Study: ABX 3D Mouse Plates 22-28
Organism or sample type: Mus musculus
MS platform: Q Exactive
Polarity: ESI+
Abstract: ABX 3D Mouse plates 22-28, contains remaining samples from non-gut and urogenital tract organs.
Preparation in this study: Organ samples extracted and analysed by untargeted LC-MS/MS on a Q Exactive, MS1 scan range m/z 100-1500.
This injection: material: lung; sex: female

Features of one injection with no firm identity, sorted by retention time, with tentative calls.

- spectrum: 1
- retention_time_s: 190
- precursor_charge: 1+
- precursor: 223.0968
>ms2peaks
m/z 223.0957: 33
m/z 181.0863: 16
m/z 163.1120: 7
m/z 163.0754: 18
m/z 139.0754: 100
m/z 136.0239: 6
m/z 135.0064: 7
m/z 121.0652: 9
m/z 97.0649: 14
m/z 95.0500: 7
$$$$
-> C12H15O4+; most likely C12H14O4 as [M+H]+. No structure assigned.
Peak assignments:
  m/z 95.0500 C6H7O+ (loss of C6H8O3)
  m/z 97.0649 C6H9O+ (loss of C6H6O3)
  m/z 121.0652 C8H9O+ (loss of C4H6O3)
  m/z 139.0754 C8H11O2+ (loss of C4H4O2)
  m/z 163.0754 C10H11O2+ (loss of C2H4O2)
  m/z 181.0863 C10H13O3+ (loss of C2H2O)
  m/z 223.0957 C12H15O4+ (precursor)

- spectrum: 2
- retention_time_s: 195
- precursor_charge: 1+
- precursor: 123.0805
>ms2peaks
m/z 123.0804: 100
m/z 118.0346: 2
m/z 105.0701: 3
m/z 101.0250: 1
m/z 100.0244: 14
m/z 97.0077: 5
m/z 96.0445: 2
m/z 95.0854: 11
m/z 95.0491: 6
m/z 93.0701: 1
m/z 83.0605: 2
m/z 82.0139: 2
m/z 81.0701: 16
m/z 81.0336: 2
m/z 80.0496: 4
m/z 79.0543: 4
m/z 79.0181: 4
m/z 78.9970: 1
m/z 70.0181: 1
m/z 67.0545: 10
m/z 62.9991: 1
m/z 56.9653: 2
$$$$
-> C8H11O+; most likely C8H10O as [M+H]+. No structure assigned. This scan alone may not settle the call.
Peak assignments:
  m/z 67.0545 C5H7+ (loss of C3H4O)
  m/z 79.0181 C5H3O+ (loss of C3H8)
  m/z 79.0543 C6H7+ (loss of C2H4O)
  m/z 81.0336 C5H5O+ (loss of C3H6)
  m/z 81.0701 C6H9+ (loss of C2H2O)
  m/z 93.0701 C7H9+ (loss of CH2O)
  m/z 95.0491 C6H7O+ (loss of C2H4)
  m/z 95.0854 C7H11+ (loss of CO)
  m/z 105.0701 C8H9+ (loss of H2O)
  m/z 123.0804 C8H11O+ (precursor)
Structure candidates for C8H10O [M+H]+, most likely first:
  4-Ethylphenol, CCc1ccc(O)cc1, p=6%
  1-Phenylethanol, CC(O)c1ccccc1, p=4%
  2-Ethylphenol, CCc1ccccc1O, p=3%
  2-Methylbenzyl alcohol, Cc1ccccc1CO, p=3%
  none of these, p=84%

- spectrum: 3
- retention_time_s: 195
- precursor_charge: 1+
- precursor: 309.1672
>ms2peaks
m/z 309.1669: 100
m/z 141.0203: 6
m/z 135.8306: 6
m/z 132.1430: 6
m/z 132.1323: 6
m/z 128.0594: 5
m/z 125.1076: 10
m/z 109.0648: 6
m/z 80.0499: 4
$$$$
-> Best ion formula, uncertain: C15H26NaO5+. This scan alone may not settle the call.

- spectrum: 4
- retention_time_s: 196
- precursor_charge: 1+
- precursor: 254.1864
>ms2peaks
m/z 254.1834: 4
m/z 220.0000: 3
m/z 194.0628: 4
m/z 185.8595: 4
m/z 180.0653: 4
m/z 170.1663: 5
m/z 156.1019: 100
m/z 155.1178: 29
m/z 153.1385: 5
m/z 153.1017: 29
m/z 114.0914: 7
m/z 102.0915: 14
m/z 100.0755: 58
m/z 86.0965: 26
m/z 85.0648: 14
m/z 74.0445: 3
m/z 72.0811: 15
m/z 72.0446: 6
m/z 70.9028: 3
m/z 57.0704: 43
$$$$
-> Ranked ion formulas (unconfirmed): C13H24N3O2+ (84% of fragment height). Assuming C13H24N3O2+: assigned ions: 156.1019 C8H14NO2+, 155.1178 C8H15N2O+, 153.1385 C9H17N2+, 153.1017 C8H13N2O+, 114.0914 C6H12NO+, 102.0915 C5H12NO+, 100.0755 C5H10NO+, 86.0965 C5H12N+, 85.0648 C5H9O+, 72.0811 C4H10N+, 72.0446 C3H6NO+, 57.0704 C4H9+.

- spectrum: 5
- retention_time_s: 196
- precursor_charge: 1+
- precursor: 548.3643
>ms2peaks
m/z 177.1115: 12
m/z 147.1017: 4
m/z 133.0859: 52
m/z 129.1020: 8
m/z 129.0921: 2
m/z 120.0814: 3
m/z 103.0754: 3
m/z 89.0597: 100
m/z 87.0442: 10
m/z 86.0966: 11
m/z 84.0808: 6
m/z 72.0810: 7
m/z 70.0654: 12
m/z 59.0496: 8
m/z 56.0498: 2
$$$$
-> Best ion formula, uncertain: C24H54NO12+.
Peak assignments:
  m/z 59.0496 C3H7O+
  m/z 70.0654 C4H8N+
  m/z 72.0810 C4H10N+
  m/z 84.0808 C5H10N+
  m/z 86.0966 C5H12N+
  m/z 87.0442 C4H7O2+
  m/z 89.0597 C4H9O2+
  m/z 133.0859 C6H13O3+
  m/z 177.1115 C8H17O4+

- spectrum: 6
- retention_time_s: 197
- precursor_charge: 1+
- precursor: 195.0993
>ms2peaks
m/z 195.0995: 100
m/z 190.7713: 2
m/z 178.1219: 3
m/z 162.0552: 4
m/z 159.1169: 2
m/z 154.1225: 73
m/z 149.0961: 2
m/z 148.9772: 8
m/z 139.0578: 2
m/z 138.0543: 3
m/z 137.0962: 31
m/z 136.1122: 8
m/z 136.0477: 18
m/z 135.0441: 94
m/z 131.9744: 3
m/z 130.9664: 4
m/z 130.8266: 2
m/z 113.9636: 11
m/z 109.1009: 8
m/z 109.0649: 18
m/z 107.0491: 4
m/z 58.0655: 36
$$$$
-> Composition C9H16NaO3+; not identified further. This ion alone may not settle the call.

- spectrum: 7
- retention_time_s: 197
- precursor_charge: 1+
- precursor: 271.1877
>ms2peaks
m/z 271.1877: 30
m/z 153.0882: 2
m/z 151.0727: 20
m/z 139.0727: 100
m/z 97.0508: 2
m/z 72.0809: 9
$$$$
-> Fragments with one fitting formula: 72.0809 C4H10N+.

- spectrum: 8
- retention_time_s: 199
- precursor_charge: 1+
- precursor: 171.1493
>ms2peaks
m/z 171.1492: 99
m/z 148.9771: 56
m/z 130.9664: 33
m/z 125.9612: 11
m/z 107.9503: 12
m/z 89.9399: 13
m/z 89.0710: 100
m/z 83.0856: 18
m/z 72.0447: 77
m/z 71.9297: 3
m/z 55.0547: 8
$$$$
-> [M+H]+ of C9H18N2O; best candidate, uncertain: 3-Cyclohexyl-1,1-dimethylurea, CN(C)C(=O)NC1CCCCC1.
Peak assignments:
  m/z 55.0547 C4H7+ (loss of C5H12N2O)
  m/z 72.0447 C3H6NO+ (loss of C6H13N)
  m/z 83.0856 C6H11+ (loss of C3H8N2O)
  m/z 89.0710 C3H9N2O+ (loss of C6H10)
  m/z 171.1492 C9H19N2O+ (precursor)
Structure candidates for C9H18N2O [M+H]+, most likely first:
  3-Cyclohexyl-1,1-dimethylurea, CN(C)C(=O)NC1CCCCC1, p=60%
  none of these, p=40%

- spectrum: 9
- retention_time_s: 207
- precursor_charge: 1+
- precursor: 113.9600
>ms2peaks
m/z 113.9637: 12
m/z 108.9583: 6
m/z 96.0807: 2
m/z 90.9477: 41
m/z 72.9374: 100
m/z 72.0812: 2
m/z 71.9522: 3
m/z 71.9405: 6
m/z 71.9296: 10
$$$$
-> Reads as inorganic or metal-containing ion.

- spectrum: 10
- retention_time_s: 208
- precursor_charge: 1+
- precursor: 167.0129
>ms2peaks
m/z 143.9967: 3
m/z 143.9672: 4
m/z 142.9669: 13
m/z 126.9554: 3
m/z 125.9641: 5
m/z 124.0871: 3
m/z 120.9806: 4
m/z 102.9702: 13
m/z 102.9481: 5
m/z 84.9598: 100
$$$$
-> Reads as inorganic or metal-containing ion.

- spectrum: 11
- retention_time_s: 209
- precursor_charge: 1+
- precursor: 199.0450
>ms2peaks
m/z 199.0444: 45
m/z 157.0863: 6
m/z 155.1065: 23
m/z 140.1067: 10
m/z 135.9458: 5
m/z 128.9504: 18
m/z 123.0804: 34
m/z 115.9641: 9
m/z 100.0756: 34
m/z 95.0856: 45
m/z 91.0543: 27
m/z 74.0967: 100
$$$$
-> Unassigned.

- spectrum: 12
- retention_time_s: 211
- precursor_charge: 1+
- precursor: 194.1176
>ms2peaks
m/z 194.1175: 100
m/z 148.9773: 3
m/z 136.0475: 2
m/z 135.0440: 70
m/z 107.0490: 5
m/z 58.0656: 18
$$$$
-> [M]+ of C11H16NO2; best candidate, uncertain: (4-carboxyphenyl)methyl-trimethylazanium, C[N+](C)(C)Cc1ccc(C(=O)O)cc1.
Peak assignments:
  m/z 58.0656 C3H8N+ (loss of C8H8O2)
  m/z 107.0490 C7H7O+ (loss of C4H9NO)
  m/z 135.0440 C8H7O2+ (loss of C3H9N)
  m/z 194.1175 C11H16NO2+ (precursor)
Structure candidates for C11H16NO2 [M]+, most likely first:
  (4-carboxyphenyl)methyl-trimethylazanium, C[N+](C)(C)Cc1ccc(C(=O)O)cc1, p=58%
  (3-carboxyphenyl)methyl-trimethylazanium, C[N+](C)(C)Cc1cccc(C(=O)O)c1, p=6%
  none of these, p=36%

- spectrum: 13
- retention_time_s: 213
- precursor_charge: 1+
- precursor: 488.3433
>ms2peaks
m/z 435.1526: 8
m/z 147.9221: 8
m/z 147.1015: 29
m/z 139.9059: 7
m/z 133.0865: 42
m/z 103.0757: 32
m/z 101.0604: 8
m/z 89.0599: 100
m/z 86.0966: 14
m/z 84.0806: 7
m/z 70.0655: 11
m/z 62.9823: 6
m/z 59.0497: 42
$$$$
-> Best ion formula, uncertain: C22H50NO10+.
Peak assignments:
  m/z 59.0497 C3H7O+
  m/z 89.0599 C4H9O2+
  m/z 101.0604 C5H9O2+
  m/z 103.0757 C5H11O2+
  m/z 133.0865 C6H13O3+
  m/z 147.1015 C7H15O3+
Structure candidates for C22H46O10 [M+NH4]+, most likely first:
  CCCOCCOCCOCCOCCOCCOCCOCCOCCOCCOC, p=18%
  COCCOCCOCCOCCOCCOCCOCCOCCOCCOC(C)C, p=4%
  none of these, p=78%

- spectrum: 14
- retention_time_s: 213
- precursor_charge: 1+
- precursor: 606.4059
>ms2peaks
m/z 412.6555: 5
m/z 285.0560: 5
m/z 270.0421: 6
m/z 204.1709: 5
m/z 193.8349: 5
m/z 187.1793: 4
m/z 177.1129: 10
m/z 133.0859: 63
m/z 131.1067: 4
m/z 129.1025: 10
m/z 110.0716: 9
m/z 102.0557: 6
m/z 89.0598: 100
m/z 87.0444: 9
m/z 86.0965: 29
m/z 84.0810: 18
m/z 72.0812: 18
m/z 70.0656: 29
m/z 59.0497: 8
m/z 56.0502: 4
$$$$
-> Best ion formula, uncertain: C27H60NO13+.
Peak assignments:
  m/z 59.0497 C3H7O+
  m/z 87.0444 C4H7O2+
  m/z 89.0598 C4H9O2+
  m/z 131.1067 C7H15O2+
  m/z 133.0859 C6H13O3+
  m/z 177.1129 C8H17O4+

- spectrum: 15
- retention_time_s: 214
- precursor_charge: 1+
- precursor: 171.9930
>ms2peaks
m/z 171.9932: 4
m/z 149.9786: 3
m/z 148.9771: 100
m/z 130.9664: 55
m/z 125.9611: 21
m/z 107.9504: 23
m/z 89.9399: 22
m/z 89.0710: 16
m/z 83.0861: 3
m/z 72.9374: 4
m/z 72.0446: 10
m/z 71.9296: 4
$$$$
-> Reads as inorganic or metal-containing ion.

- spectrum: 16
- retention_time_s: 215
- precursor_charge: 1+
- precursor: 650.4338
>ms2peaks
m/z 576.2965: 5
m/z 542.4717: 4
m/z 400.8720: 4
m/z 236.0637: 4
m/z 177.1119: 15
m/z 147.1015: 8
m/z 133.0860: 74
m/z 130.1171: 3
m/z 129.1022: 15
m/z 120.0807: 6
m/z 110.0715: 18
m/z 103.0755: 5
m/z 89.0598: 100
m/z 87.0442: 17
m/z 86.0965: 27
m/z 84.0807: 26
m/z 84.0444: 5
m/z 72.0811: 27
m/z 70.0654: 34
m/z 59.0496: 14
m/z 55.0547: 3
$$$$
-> Best ion formula, uncertain: C29H64NO14+. This scan alone may not settle the call.
Peak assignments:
  m/z 59.0496 C3H7O+
  m/z 87.0442 C4H7O2+
  m/z 89.0598 C4H9O2+
  m/z 103.0755 C5H11O2+
  m/z 133.0860 C6H13O3+
  m/z 147.1015 C7H15O3+
  m/z 177.1119 C8H17O4+

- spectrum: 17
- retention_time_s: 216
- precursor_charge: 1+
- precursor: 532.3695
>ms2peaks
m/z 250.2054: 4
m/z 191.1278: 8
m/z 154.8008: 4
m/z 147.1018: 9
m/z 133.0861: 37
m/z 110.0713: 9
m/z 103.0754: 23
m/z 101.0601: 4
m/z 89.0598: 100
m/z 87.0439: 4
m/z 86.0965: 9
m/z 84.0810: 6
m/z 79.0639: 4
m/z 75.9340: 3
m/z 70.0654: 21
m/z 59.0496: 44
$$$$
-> Best ion formula, uncertain: C24H54NO11+.
Peak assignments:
  m/z 59.0496 C3H7O+
  m/z 87.0439 C4H7O2+
  m/z 89.0598 C4H9O2+
  m/z 101.0601 C5H9O2+
  m/z 103.0754 C5H11O2+
  m/z 133.0861 C6H13O3+
  m/z 147.1018 C7H15O3+
  m/z 191.1278 C9H19O4+

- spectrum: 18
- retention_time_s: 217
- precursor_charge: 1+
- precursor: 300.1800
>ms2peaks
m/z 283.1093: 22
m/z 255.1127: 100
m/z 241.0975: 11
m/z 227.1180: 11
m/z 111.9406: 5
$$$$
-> Best ion formula, uncertain: C15H26NO5+. This ion alone may not settle the call. Much of the strong signal is not assigned to this ion.

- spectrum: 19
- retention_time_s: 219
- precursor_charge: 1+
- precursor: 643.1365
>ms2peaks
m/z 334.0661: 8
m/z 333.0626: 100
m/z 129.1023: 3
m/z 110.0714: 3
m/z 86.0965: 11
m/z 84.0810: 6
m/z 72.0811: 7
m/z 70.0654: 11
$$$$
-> Likely Sulfadimethoxine, COc1cc(NS(=O)(=O)c2ccc(N)cc2)nc(OC)n1 (C12H14N4O4S, [2M+Na]+). This ion alone may not settle the call.
Peak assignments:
  m/z 70.0654 C4H8N+
  m/z 72.0811 C4H10N+
  m/z 84.0810 C5H10N+
  m/z 86.0965 C5H12N+

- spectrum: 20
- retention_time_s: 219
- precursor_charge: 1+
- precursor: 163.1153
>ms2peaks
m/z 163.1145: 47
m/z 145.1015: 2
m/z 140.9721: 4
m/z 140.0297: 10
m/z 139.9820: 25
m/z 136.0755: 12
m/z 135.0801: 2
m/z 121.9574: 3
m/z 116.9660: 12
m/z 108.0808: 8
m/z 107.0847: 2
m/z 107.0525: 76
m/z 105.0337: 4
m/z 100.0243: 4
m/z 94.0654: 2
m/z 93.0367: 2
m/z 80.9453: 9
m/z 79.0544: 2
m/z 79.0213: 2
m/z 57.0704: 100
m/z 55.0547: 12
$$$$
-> Best ion formula, uncertain: C8H19OS+. The call may need more than this one scan.
Peak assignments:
  m/z 55.0547 C4H7+ (loss of C4H12OS)
  m/z 57.0704 C4H9+ (loss of C4H10OS)
  m/z 107.0525 C4H11OS+ (loss of C4H8)
  m/z 163.1145 C8H19OS+ (precursor)

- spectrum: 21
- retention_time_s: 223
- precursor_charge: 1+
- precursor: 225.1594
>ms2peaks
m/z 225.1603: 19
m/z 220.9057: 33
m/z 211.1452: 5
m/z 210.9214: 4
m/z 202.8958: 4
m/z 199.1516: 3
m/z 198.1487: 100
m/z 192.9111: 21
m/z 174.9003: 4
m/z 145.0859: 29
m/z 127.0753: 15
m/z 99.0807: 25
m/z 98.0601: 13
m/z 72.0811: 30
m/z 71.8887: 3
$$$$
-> Neutral losses: HCN to 198.1487. Fragments with one fitting formula: 127.0753 C7H11O2+, 99.0807 C6H11O+, 98.0601 C5H8NO+, 72.0811 C4H10N+.

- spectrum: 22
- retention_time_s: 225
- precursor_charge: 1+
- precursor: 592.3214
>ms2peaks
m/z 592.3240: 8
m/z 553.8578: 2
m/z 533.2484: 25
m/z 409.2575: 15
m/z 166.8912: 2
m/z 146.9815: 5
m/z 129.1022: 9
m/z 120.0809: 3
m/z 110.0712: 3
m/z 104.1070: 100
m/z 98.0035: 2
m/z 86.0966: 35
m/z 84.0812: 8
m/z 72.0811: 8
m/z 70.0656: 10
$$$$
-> Best ion formula, uncertain: C26H52NNaO10P+. Class: Glycerophospholipids.
Peak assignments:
  m/z 70.0656 C4H8N+
  m/z 72.0811 C4H10N+
  m/z 84.0812 C5H10N+
  m/z 86.0966 C5H12N+
  m/z 104.1070 C5H14NO+
  m/z 146.9815 C2H5NaO4P+
  m/z 533.2484 C23H43NaO10P+ (loss of C3H9N)
  m/z 592.3240 C26H52NNaO10P+ (precursor)
